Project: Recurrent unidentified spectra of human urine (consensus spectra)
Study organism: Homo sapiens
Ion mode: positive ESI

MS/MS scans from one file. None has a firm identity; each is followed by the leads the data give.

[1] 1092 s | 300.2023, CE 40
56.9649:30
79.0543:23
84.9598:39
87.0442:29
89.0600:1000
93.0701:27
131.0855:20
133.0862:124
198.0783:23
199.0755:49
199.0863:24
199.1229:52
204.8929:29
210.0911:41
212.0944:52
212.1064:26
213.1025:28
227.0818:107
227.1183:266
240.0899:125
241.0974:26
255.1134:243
Tentatively Hexaethylene glycol, OCCOCCOCCOCCOCCOCCO (C12H26O7, [M+NH4]+). Class: Organooxygen compounds. Confidence 0.62.
Structure candidates for C12H26O7 [M+NH4]+, most likely first: Hexaethylene glycol, OCCOCCOCCOCCOCCOCCO (0.62); something else (0.38)
Peaks: 89.0600: C4H9O2+; 133.0862: C6H13O3+ (C6H17NO4 lost)

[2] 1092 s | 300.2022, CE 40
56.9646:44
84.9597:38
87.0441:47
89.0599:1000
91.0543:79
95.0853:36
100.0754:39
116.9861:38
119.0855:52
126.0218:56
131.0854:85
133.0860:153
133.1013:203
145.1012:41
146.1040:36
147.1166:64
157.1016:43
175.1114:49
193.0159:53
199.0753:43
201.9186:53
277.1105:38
Tentatively Hexaethylene glycol, OCCOCCOCCOCCOCCOCCO (C12H26O7, [M+NH4]+). Class: Organooxygen compounds. Confidence 0.57.
Structure candidates for C12H26O7 [M+NH4]+, most likely first: Hexaethylene glycol, OCCOCCOCCOCCOCCOCCO (0.57); something else (0.43)
Peaks: 87.0441: C4H7O2+; 89.0599: C4H9O2+; 91.0543: C7H7+; 119.0855: C9H11+ (C3H19NO7 lost); 131.0854: C10H11+ (C2H19NO7 lost); 133.0860: C6H13O3+ (C6H17NO4 lost); 133.1013: C10H13+ (C2H17NO7 lost); 145.1012: C11H13+ (CH17NO7 lost); 147.1166: C11H15+ (CH15NO7 lost); 157.1016: C12H13+ (H17NO7 lost)

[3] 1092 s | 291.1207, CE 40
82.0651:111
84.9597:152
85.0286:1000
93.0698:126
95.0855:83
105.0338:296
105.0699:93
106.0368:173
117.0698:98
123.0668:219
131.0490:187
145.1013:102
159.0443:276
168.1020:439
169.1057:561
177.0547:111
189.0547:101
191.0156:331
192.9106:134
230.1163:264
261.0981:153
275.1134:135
Tentative composition C14H20NaO5+.
